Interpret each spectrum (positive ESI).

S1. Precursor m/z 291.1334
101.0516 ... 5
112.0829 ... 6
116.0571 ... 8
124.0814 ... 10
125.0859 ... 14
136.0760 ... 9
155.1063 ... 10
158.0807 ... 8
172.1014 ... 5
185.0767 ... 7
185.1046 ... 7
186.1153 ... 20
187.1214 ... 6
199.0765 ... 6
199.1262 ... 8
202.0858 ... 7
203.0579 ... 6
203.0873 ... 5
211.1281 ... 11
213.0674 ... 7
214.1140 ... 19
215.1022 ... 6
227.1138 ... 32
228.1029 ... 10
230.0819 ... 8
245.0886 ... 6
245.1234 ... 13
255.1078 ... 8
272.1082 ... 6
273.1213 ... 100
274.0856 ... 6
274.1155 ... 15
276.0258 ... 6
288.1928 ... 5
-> Likely formula C15H18N2O4 ([M+H]+, ion C15H19N2O4+). (p = 0.84). Elutes at 2.2 min.
Peaks:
  273.1213 C15H17N2O3+
  230.0819 C13H12NO3+
  228.1029 C14H14NO2+
  215.1022 C9H15N2O4+
  202.0858 C12H12NO2+
  199.0765 C13H11O2+
  158.0807 C7H12NO3+
  155.1063 C9H15O2+
  136.0760 C8H10NO+

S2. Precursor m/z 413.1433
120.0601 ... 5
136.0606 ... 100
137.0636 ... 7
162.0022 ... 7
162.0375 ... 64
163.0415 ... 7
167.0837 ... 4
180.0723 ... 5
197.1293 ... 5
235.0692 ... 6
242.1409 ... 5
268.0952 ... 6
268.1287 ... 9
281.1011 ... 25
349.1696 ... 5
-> Reads as metal adduct ion. (p = 0.58). Elutes at 2.3 min.

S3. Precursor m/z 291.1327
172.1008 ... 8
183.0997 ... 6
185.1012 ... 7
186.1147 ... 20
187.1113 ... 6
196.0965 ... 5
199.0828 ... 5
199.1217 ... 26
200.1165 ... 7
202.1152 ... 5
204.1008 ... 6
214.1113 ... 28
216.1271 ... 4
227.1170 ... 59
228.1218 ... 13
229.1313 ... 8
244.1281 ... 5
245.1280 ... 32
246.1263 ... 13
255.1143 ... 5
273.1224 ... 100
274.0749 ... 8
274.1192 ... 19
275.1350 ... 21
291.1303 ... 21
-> Likely formula C15H18N2O4 ([M+H]+, ion C15H19N2O4+). A better scan would help confirm this. (p = 0.75). Elutes at 2.4 min.
Peaks:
  291.1303 C15H19N2O4+ (precursor)
  273.1224 C15H17N2O3+
  255.1143 C15H15N2O2+
  245.1280 C14H17N2O2+
  229.1313 C14H17N2O+
  227.1170 C14H15N2O+
  204.1008 C12H14NO2+
  199.1217 C13H15N2+
  196.0965 C10H14NO3+
  187.1113 C13H15O+
  183.0997 C10H15O3+
Possible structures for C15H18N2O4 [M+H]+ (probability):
  Cc1[nH]c(C(=O)O)c(C)c1Cc1c(C)[nH]c(C(=O)O)c1C 0.22
  Cc1c(Cc2[nH]c(C(=O)O)c(C)c2C)[nH]c(C(=O)O)c1C 0.05
  COc1ccc2nc(CC(C)(C)CC(=O)O)c[n+]([O-])c2c1 0.03
  not listed 0.70

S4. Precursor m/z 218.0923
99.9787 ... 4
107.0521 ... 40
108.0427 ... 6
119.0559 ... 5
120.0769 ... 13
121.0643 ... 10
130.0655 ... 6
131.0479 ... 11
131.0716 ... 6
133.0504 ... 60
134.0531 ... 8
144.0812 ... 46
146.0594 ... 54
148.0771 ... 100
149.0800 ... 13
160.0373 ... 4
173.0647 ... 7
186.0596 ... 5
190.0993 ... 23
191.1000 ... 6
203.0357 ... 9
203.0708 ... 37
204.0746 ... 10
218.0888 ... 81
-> Small ions: 144.0812 C10H10N+, 130.0655 C9H8N+. No confident formula. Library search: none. Elutes at 2.5 min.

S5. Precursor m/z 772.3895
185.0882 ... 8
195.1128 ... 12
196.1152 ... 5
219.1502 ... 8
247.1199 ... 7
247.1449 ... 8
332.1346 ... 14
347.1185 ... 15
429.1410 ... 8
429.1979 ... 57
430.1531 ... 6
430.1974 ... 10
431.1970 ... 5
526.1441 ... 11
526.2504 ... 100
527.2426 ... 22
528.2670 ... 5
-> Ion formula probably C34H55N9NaO10+. Another ion of the same compound would help confirm this. (p = 0.60). Elutes at 2.8 min.
Peaks:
  526.1441 C23H25N3NaO10+
  219.1502 C13H19N2O+

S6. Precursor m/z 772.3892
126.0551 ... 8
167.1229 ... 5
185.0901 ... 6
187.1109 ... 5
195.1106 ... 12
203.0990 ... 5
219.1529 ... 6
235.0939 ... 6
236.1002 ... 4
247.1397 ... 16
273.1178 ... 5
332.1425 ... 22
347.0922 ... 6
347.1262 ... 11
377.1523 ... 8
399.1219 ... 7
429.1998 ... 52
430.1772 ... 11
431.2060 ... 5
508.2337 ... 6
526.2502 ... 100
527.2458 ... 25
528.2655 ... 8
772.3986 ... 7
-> Ion formula probably C34H55N9NaO10+. Another ion of the same compound would help confirm this. (p = 0.55). Elutes at 2.8 min.
Peaks:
  772.3986 C34H55N9NaO10+ (precursor)
  187.1109 C13H15O+
  126.0551 C6H8NO2+

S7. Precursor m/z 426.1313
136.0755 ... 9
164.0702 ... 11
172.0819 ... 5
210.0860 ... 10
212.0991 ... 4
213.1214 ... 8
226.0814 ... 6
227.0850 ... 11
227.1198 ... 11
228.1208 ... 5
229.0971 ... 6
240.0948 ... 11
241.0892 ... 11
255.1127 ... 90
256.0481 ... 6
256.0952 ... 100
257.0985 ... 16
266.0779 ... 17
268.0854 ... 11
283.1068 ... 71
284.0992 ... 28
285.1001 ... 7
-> Candidate ion formulas, none certain: C18H24N3O7S+, score 0.19. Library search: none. Elutes at 2.9 min.

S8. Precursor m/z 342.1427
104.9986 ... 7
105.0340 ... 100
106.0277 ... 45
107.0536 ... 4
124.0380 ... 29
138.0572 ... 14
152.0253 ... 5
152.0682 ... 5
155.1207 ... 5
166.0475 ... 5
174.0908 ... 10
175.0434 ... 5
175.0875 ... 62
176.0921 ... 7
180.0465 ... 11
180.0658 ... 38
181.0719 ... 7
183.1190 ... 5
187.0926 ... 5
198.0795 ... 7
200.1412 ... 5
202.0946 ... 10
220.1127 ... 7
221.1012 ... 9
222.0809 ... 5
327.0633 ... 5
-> Likely formula C18H19N3O4 ([M+H]+, ion C18H20N3O4+). Class: Carboxylic acids and derivatives. A better scan would help confirm this. (p = 0.92). Elutes at 2.9 min.
Peaks:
  220.1127 C16H14N+
  200.1412 C14H18N+
  180.0658 C9H10NO3+
  175.0875 C10H11N2O+
  174.0908 C11H12NO+
  124.0380 C6H6NO2+
  106.0277 C6H4NO+
  105.0340 C7H5O+
Possible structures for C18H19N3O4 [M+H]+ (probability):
  O=C(NCCCC(NC(=O)c1cccnc1)C(=O)O)c1ccccc1 (in silico) 0.12
  O=C(NCCCC(NC(=O)c1ccccc1)C(=O)O)c1cccnc1 (in silico) 0.10
  not listed 0.78

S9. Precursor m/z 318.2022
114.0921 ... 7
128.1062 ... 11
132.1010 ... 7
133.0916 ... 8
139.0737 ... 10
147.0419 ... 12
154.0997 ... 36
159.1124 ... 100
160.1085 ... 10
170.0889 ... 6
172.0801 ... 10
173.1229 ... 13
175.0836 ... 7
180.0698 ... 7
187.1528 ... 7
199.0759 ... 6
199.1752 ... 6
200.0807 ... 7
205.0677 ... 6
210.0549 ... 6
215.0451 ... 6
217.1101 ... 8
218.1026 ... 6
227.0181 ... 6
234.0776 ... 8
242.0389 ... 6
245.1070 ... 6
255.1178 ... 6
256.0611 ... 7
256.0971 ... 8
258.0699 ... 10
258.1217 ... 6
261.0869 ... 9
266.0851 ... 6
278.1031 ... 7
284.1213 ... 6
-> Small ions: 114.0921 C6H12NO+. Candidate ion formulas, none certain: C14H28N3O5+, score 0.13. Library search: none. Elutes at 3.1 min.

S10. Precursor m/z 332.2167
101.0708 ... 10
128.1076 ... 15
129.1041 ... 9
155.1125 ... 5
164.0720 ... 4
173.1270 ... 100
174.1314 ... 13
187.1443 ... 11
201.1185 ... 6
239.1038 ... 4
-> Likely formula C15H29N3O5 ([M+H]+, ion C15H30N3O5+). (p = 0.76). Elutes at 3.1 min.
Peaks:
  187.1443 C9H19N2O2+
  173.1270 C8H17N2O2+
  128.1076 C7H14NO+
  101.0708 C4H9N2O+
Possible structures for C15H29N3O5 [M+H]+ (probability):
  Ser-Ile-Ile, CCC(C)C(NC(=O)C(NC(=O)C(N)CO)C(C)CC)C(=O)O 0.10
  Thr-Val-Leu, CC(C)CC(NC(=O)C(NC(=O)C(N)C(C)O)C(C)C)C(=O)O 0.10
  Ser-Leu-Leu, CC(C)CC(NC(=O)C(CC(C)C)NC(=O)C(N)CO)C(=O)O 0.09
  Ser-Leu-Ile, CCC(C)C(NC(=O)C(CC(C)C)NC(=O)C(N)CO)C(=O)O 0.05
  Ser-Ile-Leu, CCC(C)C(NC(=O)C(N)CO)C(=O)NC(CC(C)C)C(=O)O 0.03
  not listed 0.63

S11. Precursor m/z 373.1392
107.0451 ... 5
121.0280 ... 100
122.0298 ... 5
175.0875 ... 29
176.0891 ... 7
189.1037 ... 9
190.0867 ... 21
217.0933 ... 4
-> Ion formula probably C19H21N2O6+. (p = 0.56). Elutes at 3.2 min.
Peaks:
  190.0867 C11H12NO2+
  175.0875 C10H11N2O+
  121.0280 C7H5O2+
  107.0451 C2H7N2O3+

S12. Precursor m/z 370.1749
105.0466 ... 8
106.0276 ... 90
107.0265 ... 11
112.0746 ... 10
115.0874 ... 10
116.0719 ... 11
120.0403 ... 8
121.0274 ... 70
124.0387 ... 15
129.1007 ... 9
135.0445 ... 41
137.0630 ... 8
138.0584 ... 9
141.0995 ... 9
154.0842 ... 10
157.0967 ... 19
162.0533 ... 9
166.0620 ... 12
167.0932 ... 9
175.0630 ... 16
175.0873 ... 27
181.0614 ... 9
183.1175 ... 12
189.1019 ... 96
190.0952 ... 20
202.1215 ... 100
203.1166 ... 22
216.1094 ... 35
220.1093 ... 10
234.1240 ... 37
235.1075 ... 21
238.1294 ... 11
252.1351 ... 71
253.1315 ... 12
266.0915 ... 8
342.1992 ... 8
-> Ion formula probably C20H24N3O4+. (p = 0.52). Elutes at 3.2 min.
Peaks:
  266.0915 C15H12N3O2+
  253.1315 C16H17N2O+
  235.1075 C12H15N2O3+
  234.1240 C12H16N3O2+
  203.1166 C12H15N2O+
  202.1215 C13H16NO+
  190.0952 C10H12N3O+
  189.1019 C11H13N2O+
  183.1175 C14H15+
  181.0614 C8H9N2O3+
  175.0873 C10H11N2O+
  162.0533 C9H8NO2+
  157.0967 C7H13N2O2+
  154.0842 C8H12NO2+
  135.0445 C8H7O2+
  129.1007 C6H13N2O+
  124.0387 C6H6NO2+
  121.0274 C7H5O2+
  115.0874 C5H11N2O+
  112.0746 C6H10NO+
  106.0276 C6H4NO+

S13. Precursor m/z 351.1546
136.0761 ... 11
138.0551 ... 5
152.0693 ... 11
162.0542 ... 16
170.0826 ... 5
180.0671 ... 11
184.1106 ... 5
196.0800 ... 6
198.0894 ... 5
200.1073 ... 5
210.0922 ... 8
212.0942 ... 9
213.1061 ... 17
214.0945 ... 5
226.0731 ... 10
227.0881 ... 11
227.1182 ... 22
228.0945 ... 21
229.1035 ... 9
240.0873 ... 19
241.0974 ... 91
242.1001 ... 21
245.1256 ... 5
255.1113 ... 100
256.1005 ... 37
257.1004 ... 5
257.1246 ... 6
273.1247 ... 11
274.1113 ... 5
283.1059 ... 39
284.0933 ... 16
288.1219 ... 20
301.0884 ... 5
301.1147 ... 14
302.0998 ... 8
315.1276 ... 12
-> Ion formula probably C17H23N2O6+. (p = 0.62). Elutes at 3.3 min.
Peaks:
  302.0998 C16H16NO5+
  301.1147 C16H17N2O4+
  288.1219 C16H18NO4+
  284.0933 C16H14NO4+
  283.1059 C16H15N2O3+
  273.1247 C15H17N2O3+
  257.1004 C12H17O6+
  255.1113 C15H15N2O2+
  241.0974 C14H13N2O2+
  240.0873 C11H14NO5+
  227.1182 C14H15N2O+
  213.1061 C6H17N2O6+
  210.0922 C14H12NO+
  200.1073 C13H14NO+
  198.0894 C13H12NO+
  196.0800 C6H14NO6+
  184.1106 C13H14N+
  162.0542 C9H8NO2+
  152.0693 C8H10NO2+
  138.0551 C7H8NO2+
  136.0761 C8H10NO+

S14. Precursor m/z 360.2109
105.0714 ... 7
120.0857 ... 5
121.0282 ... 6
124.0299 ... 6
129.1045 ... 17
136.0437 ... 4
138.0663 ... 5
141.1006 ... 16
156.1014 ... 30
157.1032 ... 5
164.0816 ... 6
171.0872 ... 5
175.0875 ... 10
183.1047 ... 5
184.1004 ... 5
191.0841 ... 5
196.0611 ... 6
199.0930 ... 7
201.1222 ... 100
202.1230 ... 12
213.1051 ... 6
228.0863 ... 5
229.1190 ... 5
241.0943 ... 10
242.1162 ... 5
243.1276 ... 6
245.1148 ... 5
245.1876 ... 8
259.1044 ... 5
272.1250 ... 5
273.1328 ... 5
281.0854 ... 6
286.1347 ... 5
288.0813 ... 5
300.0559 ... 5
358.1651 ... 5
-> Composition C16H30N3O6+; not identified further. A better scan would help confirm this. (p = 0.92). Elutes at 3.4 min.
Peaks:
  273.1328 C13H21O6+
  242.1162 C15H16NO2+
  229.1190 C10H17N2O4+
  228.0863 C10H14NO5+
  201.1222 C9H17N2O3+
  199.0930 C5H15N2O6+
  196.0611 C9H10NO4+
  191.0841 C15H11+
  175.0875 C10H11N2O+
  164.0816 C8H10N3O+
  156.1014 C8H14NO2+
  141.1006 C7H13N2O+
  138.0663 C6H8N3O+
  121.0282 C7H5O2+
Possible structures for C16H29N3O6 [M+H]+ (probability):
  Val-Glu-Ile, CCC(C)C(NC(=O)C(CCC(=O)O)NC(=O)C(N)C(C)C)C(=O)O 0.05
  Val-Glu-Leu, CC(C)CC(NC(=O)C(CCC(=O)O)NC(=O)C(N)C(C)C)C(=O)O 0.04
  Asp-Ile-Ile, CCC(C)C(NC(=O)C(NC(=O)C(N)CC(=O)O)C(C)CC)C(=O)O 0.03
  not listed 0.88

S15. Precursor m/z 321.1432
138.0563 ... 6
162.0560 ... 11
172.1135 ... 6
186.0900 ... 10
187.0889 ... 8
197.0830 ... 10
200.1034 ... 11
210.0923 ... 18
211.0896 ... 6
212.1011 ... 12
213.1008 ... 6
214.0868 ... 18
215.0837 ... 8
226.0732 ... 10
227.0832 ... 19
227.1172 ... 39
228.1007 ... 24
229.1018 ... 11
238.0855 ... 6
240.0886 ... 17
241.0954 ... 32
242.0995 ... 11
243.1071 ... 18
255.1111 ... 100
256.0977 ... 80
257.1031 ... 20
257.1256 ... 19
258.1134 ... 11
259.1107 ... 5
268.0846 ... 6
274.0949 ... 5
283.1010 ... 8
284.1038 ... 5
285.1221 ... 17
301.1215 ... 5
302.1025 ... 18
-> Likely formula C16H20N2O5 ([M+H]+, ion C16H21N2O5+). (p = 0.75). Elutes at 3.4 min.
Peaks:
  285.1221 C16H17N2O3+
  258.1134 C15H16NO3+
  256.0977 C15H14NO3+
  255.1111 C15H15N2O2+
  241.0954 C14H13N2O2+
  238.0855 C15H12NO2+
  228.1007 C14H14NO2+
  227.1172 C14H15N2O+
  214.0868 C13H12NO2+
  213.1008 C13H13N2O+
  210.0923 C14H12NO+
  186.0900 C12H12NO+
Possible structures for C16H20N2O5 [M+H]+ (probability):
  Cc1ncc(CO)c(Cc2nc(C)c(O)c(CO)c2CO)c1O 0.44
  Cc1ncc(CO)c(C(CO)c2[nH]cc(C)c(=O)c2CO)c1O 0.10
  Cc1ncc(CO)c(CO)c1Oc1c(C)ncc(CO)c1CO 0.06
  not listed 0.40

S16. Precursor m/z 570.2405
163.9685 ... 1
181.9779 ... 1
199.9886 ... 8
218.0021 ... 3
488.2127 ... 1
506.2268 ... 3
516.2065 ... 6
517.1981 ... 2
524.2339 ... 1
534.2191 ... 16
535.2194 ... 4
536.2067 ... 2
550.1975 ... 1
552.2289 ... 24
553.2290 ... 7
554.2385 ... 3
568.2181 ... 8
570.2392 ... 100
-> Precursor loses H2O to 552.2289, 2 H2O to 534.2191, 3 H2O to 516.2065, CH2O2 + H2O to 506.2268. No confident formula. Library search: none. Elutes at 3.6 min.

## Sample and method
Source given for the study: animalia
Instrument: maXis
Preparation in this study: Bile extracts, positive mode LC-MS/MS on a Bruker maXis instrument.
Material: bile
Method: positive mode LC-MS/MS, maXis
Data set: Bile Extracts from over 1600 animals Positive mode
Tags: Bile Acids, Animals, Bile Salts
